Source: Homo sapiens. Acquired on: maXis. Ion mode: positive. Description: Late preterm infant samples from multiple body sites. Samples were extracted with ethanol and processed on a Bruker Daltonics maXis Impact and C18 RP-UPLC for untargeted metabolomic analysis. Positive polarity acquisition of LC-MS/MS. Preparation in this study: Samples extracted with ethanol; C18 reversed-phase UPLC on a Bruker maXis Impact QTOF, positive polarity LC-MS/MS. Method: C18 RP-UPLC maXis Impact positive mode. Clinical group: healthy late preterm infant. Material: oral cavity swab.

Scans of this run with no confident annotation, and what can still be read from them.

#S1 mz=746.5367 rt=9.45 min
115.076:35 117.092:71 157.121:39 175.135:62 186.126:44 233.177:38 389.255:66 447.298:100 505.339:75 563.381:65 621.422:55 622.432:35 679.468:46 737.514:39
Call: Low-mass fragments fit 117.092 C6H13O2+. No confident formula. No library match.

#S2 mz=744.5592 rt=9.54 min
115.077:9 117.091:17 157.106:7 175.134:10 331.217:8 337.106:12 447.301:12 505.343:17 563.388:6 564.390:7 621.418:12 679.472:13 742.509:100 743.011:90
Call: Best ion formula, uncertain: C41H79NO8P+. This scan alone may not settle the call. Much of the strong signal is not assigned to this ion.

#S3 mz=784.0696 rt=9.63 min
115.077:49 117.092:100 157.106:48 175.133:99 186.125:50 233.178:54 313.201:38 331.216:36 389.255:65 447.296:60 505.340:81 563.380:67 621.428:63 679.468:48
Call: Low-mass fragments fit 117.092 C6H13O2+, 115.077 C6H11O2+. No confident formula. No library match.

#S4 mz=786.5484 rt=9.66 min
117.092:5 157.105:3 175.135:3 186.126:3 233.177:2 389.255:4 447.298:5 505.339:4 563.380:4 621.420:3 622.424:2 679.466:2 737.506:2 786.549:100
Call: Low-mass fragments fit 117.092 C6H13O2+. No confident formula. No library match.

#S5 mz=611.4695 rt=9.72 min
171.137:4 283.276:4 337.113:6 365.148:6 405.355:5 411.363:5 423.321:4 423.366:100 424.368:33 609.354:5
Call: Best ion formula, uncertain: C39H63O5+. This scan alone may not settle the call.

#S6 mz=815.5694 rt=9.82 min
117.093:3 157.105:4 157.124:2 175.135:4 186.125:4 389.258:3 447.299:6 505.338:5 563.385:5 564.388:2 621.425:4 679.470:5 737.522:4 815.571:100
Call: Mass differences fit C6H6 to 737.522. No confident formula. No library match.

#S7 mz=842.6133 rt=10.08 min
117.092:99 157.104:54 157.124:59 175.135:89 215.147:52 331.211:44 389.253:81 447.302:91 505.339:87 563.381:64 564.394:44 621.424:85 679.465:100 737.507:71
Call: Low-mass fragments fit 157.124 C9H17O2+. No confident formula. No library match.

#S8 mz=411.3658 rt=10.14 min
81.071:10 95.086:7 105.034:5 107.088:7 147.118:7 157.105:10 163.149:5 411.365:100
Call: Best ion formula, uncertain: C29H47O+. This scan alone may not settle the call.
Ranked candidates for C29H46O [M+H]+: Stigmasta-3,5-dien-7-one, CCC(CCC(C)C1CCC2C3C(=O)C=C4C=CCCC4(C)C3CCC12C)C(C)C (16%); CCC(CCC(C)C1CCC2C3=CC=C4CC(O)C=CC4(C)C3CCC21C)C(C)C (15%); CCC(C=CC(C)C1CCC2C3CC(=O)C4CC=CCC4(C)C3CCC12C)C(C)C (10%); something else (59%)

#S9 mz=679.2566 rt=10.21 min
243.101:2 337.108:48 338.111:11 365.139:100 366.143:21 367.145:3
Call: Formula candidates: C33H43O15+, score 0.27. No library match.

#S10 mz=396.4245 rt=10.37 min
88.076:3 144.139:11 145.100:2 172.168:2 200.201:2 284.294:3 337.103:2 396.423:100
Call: Best ion formula, uncertain: C26H54NO+.
Ranked candidates for C26H53NO [M+H]+: 16-methyl-N-octylheptadecanamide, CCCCCCCCNC(=O)CCCCCCCCCCCCCCC(C)C (6%); N-octadecyloctanamide, CCCCCCCCCCCCCCCCCCNC(=O)CCCCCCC (6%); something else (88%)

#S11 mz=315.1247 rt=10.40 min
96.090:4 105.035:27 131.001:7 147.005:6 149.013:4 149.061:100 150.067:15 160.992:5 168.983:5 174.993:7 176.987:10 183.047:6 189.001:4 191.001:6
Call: [M+H]+ of C18H18O5; probably Diethylene glycol dibenzoate, O=C(OCCOCCOC(=O)c1ccccc1)c1ccccc1 or a near isomer.
Ranked candidates for C18H18O5 [M+H]+: Diethylene glycol dibenzoate, O=C(OCCOCCOC(=O)c1ccccc1)c1ccccc1 (43%); something else (57%)

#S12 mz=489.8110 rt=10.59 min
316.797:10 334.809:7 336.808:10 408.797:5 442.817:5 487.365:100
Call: Reads as inorganic or metal-containing ion.

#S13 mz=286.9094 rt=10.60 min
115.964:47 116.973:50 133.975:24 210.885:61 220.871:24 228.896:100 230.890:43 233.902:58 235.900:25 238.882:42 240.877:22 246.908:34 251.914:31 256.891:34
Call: Reads as inorganic or metal-containing ion.

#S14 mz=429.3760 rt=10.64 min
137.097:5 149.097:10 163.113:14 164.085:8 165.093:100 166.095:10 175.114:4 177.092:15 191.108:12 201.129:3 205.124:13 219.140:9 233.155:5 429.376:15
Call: Ion formula C29H49O2+; adduct and structure open. This scan alone may not settle the call. Much of the strong signal is not assigned to this ion.

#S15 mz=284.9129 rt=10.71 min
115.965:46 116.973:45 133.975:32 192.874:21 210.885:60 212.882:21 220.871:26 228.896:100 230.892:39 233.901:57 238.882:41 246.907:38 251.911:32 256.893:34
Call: Reads as inorganic or metal-containing ion.

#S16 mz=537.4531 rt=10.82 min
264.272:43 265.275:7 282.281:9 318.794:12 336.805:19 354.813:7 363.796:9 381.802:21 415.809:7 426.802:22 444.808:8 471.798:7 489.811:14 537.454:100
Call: Best ion formula, uncertain: C31H62NaO5+. This ion alone may not settle the call. Much of the strong signal is not assigned to this ion.

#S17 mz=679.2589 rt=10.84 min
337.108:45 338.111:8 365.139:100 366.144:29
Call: Formula candidates: C33H43O15+, score 0.36; C31H44NaO15+, score 0.08. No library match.

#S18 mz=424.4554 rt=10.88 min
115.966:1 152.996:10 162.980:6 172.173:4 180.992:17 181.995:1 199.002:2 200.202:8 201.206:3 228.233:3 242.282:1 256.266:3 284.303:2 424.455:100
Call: Best ion formula, uncertain: C28H58NO+. This scan alone may not settle the call.

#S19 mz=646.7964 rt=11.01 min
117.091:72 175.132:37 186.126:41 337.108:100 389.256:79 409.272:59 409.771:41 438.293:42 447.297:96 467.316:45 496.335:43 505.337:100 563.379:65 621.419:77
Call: No confident formula. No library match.

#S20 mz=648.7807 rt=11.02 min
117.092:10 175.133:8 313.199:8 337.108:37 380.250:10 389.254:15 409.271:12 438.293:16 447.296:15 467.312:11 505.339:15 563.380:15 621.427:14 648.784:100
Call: Low-mass fragments fit 117.092 C6H13O2+. No confident formula. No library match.

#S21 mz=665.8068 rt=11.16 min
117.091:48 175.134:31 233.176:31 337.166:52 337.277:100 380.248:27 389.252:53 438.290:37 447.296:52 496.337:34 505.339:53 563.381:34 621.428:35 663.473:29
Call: No confident formula. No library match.

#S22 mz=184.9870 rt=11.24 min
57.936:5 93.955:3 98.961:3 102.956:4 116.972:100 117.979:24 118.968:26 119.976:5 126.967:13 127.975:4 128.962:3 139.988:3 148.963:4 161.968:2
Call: Reads as inorganic or metal-containing ion.

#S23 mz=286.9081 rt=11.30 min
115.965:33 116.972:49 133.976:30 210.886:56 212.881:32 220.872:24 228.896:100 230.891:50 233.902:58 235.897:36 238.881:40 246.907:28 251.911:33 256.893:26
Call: Reads as inorganic or metal-containing ion.

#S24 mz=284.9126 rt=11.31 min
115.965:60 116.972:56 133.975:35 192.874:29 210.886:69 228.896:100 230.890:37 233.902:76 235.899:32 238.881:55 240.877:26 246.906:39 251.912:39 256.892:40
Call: Reads as inorganic or metal-containing ion.

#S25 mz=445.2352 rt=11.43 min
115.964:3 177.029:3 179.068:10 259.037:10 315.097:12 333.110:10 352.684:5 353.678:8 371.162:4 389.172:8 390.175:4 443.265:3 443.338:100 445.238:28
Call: Best ion formula, uncertain: C20H39NaO7P+. This ion alone may not settle the call. Much of the strong signal is not assigned to this ion.

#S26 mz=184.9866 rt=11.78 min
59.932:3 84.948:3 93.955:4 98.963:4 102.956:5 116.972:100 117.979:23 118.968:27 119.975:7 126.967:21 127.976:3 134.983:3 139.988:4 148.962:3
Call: Reads as inorganic or metal-containing ion.

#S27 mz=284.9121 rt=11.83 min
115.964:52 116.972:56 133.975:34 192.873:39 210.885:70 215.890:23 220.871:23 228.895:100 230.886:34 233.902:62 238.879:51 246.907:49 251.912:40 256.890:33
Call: Reads as inorganic or metal-containing ion.

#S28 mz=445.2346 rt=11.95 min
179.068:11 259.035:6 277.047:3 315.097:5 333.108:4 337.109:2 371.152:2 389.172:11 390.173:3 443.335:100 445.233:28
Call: Mass differences fit C4H8 to 389.172. Best ion formula, uncertain: C20H39NaO7P+. Much of the strong signal is not assigned to this ion.

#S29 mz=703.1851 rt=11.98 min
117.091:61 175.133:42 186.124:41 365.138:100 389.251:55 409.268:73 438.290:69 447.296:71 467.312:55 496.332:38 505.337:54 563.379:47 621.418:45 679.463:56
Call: No confident formula. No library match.
